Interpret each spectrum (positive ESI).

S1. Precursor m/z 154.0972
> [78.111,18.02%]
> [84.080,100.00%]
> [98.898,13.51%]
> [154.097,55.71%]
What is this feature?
C7H12N3O+; most likely C7H11N3O as [M+H]+. No structure assigned. (p = 0.86). tR 4.3 min. Collision energy 35.
Fragment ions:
84.080 C5H10N+ (C2H2N2O lost)
154.097 precursor

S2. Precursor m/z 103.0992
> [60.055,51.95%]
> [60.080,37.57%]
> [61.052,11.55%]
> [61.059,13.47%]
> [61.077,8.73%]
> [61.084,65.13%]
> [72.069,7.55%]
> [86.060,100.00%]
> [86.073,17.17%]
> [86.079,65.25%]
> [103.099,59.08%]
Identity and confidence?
Formula: undetermined. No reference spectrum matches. The spectrum may be mixed. tR 4.1 min. Collision energy 35.

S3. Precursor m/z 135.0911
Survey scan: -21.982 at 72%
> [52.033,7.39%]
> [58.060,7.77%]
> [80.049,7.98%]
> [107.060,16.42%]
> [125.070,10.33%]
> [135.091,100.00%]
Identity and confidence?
C8H11N2+; most likely C8H10N2 as [M+H]+. No structure assigned. tR 4.0 min. Collision energy 35.

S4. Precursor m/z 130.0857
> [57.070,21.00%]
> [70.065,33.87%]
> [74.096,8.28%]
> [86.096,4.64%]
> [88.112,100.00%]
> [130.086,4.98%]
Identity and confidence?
C6H12NO2+; most likely C6H11NO2 as [M+H]+. No structure assigned. The spectrum may be mixed. tR 4.2 min. Collision energy 35.

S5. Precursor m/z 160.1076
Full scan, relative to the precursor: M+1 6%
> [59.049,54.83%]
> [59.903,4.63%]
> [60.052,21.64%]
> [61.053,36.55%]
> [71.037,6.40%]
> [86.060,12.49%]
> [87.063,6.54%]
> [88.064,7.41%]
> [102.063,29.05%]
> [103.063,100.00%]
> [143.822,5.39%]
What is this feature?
C6H14N3O2+; most likely C6H13N3O2 as [M+H]+. No structure assigned. tR 4.1 min. Collision energy 35.

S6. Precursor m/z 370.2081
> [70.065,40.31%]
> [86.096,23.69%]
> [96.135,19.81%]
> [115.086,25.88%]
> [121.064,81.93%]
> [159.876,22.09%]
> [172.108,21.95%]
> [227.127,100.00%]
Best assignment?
Formula: undetermined. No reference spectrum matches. The spectrum may be mixed. tR 4.2 min. Collision energy 35.

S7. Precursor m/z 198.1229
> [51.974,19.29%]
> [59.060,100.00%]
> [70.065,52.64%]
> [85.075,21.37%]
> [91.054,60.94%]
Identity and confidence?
Tentative composition C9H16N3O2+. (p = 0.89). tR 4.2 min. Collision energy 35.
Fragment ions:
59.060 C2H7N2+
70.065 C4H8N+
85.075 C4H9N2+
91.054 C7H7+

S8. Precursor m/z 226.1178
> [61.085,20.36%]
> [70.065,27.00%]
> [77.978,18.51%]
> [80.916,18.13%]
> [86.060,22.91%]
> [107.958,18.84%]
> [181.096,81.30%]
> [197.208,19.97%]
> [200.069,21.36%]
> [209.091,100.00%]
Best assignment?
C10H16N3O3+; most likely C10H15N3O3 as [M+H]+. No structure assigned. Likely class: Carboxylic acids and derivatives. (p = 0.70). tR 4.1 min. Collision energy 35.
Fragment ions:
70.065 C4H8N+
86.060 C4H8NO+
181.096 C9H13N2O2+ (CH3NO lost)
209.091 C10H13N2O3+ (NH3 lost)

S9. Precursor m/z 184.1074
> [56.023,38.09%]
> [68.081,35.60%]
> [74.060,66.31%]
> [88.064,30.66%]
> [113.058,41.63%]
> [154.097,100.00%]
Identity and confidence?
Tentative composition C8H14N3O2+. (p = 0.80). tR 4.0 min. Collision energy 35.
Fragment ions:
74.060 C3H8NO+
154.097 C7H12N3O+ (CH2O lost)

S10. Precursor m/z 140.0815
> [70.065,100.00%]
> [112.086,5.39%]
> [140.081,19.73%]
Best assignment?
C6H10N3O+; most likely C6H9N3O as [M+H]+. No structure assigned. (p = 0.71). tR 4.1 min. Collision energy 35.
Fragment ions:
70.065 C4H8N+ (C2H2N2O lost)
112.086 C5H10N3+ (CO lost)
140.081 precursor

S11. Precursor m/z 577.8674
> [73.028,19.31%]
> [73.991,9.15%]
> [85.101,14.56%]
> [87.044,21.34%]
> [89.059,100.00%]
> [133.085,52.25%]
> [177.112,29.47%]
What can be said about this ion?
Formula: undetermined. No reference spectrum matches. The spectrum may be mixed. tR 4.3 min. Collision energy 35.

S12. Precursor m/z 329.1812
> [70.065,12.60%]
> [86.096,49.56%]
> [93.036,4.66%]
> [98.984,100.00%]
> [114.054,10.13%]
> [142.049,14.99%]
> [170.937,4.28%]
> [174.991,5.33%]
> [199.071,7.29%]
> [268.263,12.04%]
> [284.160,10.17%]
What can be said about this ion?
Tentative composition C14H25N4O5+. This ion alone may not settle the call. Some main peaks are unassigned, so the spectrum may be mixed. The spectrum may be mixed. tR 4.3 min. Collision energy 35.

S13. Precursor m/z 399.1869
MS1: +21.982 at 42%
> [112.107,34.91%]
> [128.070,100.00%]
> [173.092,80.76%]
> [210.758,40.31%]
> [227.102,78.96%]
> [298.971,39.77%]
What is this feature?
C17H27N4O7+; most likely C17H26N4O7 as [M+H]+. No structure assigned. This scan alone may not settle the call. (p = 0.77). tR 4.2 min. Collision energy 35.
Fragment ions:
128.070 C6H10NO2+
173.092 C7H13N2O3+
227.102 C10H15N2O4+

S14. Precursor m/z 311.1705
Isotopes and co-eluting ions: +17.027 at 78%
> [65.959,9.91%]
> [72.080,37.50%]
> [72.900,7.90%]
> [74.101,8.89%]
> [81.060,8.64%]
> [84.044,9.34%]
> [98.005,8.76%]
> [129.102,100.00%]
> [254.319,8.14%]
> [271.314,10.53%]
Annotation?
Tentative composition C14H23N4O4+. (p = 0.55). tR 4.2 min. Collision energy 35.
Fragment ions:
72.080 C4H10N+
84.044 C4H6NO+
129.102 C6H13N2O+

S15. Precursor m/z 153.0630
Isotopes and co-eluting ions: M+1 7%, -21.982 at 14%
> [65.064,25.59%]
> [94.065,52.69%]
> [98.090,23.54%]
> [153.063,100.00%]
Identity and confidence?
Composition C5H10N2NaO2+; not identified further. This ion alone may not settle the call. tR 4.1 min. Collision energy 35.

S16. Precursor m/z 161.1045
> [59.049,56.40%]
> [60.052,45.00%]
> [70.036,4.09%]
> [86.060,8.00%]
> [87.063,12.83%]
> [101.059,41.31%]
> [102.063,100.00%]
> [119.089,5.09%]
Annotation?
Formula: undetermined. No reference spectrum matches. The spectrum may be mixed. tR 4.1 min. Collision energy 35.

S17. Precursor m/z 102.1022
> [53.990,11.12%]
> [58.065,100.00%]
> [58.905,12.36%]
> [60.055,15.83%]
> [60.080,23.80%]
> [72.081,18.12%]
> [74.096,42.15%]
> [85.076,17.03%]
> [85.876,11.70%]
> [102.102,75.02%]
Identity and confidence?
Formula: undetermined. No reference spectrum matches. The spectrum may be mixed. tR 4.2 min. Collision energy 35.

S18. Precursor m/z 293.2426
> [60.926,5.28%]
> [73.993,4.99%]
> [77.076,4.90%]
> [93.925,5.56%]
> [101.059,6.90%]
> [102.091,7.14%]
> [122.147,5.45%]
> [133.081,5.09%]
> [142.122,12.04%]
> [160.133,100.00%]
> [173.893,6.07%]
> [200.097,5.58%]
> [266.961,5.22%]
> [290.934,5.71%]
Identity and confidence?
[M+H]+ of C14H32N2O4, probably Edetol, CC(O)CN(CCN(CC(C)O)CC(C)O)CC(C)O. Likely class: Organonitrogen compounds. This scan alone may not settle the call. (p = 0.71). tR 4.1 min. Collision energy 35.
Possible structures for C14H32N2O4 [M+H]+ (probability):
Edetol, CC(O)CN(CCN(CC(C)O)CC(C)O)CC(C)O (71%)
OCCCN(CCCO)CCN(CCCO)CCCO (16%)
something else (13%)
Fragment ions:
101.059 C5H9O2+
102.091 C5H12NO+
142.122 C8H16NO+
160.133 C8H18NO2+

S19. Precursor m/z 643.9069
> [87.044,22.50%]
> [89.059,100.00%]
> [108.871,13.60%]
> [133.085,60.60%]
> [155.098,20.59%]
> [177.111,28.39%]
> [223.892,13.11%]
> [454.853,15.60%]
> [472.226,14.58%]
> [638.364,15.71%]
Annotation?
Formula: undetermined. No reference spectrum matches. The spectrum may be mixed. tR 4.3 min. Collision energy 35.

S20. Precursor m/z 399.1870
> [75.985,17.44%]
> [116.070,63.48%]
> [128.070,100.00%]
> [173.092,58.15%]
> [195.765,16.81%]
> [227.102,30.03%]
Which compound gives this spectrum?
C17H27N4O7+; most likely C17H26N4O7 as [M+H]+. No structure assigned. Likely class: Polypeptides. (p = 0.81). tR 4.1 min. Collision energy 35.
Fragment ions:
116.070 C5H10NO2+
128.070 C6H10NO2+
173.092 C7H13N2O3+
227.102 C10H15N2O4+

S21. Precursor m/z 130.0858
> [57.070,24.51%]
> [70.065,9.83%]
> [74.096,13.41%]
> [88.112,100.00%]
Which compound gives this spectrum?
Composition C6H12NO2+; not identified further. The spectrum may be mixed. tR 4.2 min. Collision energy 35.

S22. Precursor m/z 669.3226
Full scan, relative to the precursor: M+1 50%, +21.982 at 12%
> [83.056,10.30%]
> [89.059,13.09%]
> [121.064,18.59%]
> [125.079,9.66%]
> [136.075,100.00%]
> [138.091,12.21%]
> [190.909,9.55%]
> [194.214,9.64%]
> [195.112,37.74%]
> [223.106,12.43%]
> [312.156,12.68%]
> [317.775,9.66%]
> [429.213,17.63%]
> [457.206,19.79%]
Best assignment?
Tentative composition C33H45N6O9+. (p = 0.61). tR 4.3 min. Collision energy 35.
Possible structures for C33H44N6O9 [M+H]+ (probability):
CC(C)CC(NC(=O)C1CCC(=O)N1)C(=O)NC(CO)C(=O)NC(Cc1ccc(O)cc1)C(=O)NCC(=O)NCCc1ccc(O)cc1 (in silico) (15%)
something else (85%)
Fragment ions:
121.064 C8H9O+
136.075 C8H10NO+
138.091 C8H12NO+
195.112 C10H15N2O2+
223.106 C11H15N2O3+
457.206 C23H29N4O6+

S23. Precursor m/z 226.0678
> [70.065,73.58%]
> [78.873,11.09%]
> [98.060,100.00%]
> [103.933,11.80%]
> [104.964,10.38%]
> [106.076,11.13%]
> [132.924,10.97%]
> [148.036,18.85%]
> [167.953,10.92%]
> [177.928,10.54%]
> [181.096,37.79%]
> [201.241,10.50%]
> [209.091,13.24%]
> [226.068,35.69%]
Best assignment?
Formula: undetermined. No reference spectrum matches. tR 4.0 min. Collision energy 35.

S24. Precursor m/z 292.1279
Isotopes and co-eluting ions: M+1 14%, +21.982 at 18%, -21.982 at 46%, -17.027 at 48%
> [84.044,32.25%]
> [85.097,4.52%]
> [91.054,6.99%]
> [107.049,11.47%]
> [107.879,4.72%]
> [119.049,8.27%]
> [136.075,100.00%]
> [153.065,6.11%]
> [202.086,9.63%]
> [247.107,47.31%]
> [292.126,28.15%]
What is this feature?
Tentative composition C14H18N3O4+. Likely class: Carboxylic acids and derivatives. (p = 0.76). tR 4.3 min. Collision energy 35.
Fragment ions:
84.044 C4H6NO+
91.054 C7H7+
107.049 C7H7O+
119.049 C8H7O+
136.075 C8H10NO+
153.065 C7H9N2O2+
202.086 C12H12NO2+ (C2H6N2O2 lost)
247.107 C13H15N2O3+ (CH3NO lost)
292.126 precursor

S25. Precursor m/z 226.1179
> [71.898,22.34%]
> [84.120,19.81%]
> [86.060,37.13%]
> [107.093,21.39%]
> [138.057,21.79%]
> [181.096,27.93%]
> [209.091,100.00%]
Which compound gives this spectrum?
C10H16N3O3+; most likely C10H15N3O3 as [M+H]+. No structure assigned. Likely class: Carboxylic acids and derivatives. (p = 0.71) The spectrum may be mixed. tR 4.3 min. Collision energy 35.
Fragment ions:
86.060 C4H8NO+
181.096 C9H13N2O2+ (CH3NO lost)
209.091 C10H13N2O3+ (NH3 lost)

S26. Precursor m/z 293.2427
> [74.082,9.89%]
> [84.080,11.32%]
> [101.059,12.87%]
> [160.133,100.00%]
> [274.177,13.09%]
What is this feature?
Likely Edetol, CC(O)CN(CCN(CC(C)O)CC(C)O)CC(C)O or a close isomer (C14H32N2O4, [M+H]+). (p = 0.78) The spectrum may be mixed. tR 4.2 min. Collision energy 35.
Possible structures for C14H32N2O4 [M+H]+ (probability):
Edetol, CC(O)CN(CCN(CC(C)O)CC(C)O)CC(C)O (30%)
OCCCN(CCCO)CCN(CCCO)CCCO (10%)
something else (60%)
Fragment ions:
84.080 C5H10N+
101.059 C5H9O2+
160.133 C8H18NO2+

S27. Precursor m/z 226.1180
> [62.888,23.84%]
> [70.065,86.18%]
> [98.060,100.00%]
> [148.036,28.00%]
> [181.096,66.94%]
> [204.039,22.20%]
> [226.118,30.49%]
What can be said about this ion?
C10H16N3O3+; most likely C10H15N3O3 as [M+H]+. No structure assigned. Likely class: Carboxylic acids and derivatives. (p = 0.70) The spectrum may be mixed. tR 4.1 min. Collision energy 35.
Fragment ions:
70.065 C4H8N+
98.060 C5H8NO+
181.096 C9H13N2O2+ (CH3NO lost)
226.118 precursor

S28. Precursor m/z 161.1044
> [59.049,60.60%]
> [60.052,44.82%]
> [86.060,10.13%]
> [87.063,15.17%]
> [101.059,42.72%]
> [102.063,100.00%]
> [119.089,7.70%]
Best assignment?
Formula: undetermined. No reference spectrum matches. The spectrum may be mixed. tR 4.2 min. Collision energy 35.

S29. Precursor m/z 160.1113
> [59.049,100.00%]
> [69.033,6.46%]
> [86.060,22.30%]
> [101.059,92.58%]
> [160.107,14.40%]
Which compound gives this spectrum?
Formula: undetermined. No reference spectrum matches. tR 4.2 min. Collision energy 35.

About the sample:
Organism or sample type: Homo sapiens
Mass spectrometer: Obitrap ID-X Tribrid
Time: 834 days post-mortem
Decomposition stage: Skeletonised
Material: tibial bone
Method: HILIC, positive ESI, metabolomics
Clinical group: deceased body donor
Dataset: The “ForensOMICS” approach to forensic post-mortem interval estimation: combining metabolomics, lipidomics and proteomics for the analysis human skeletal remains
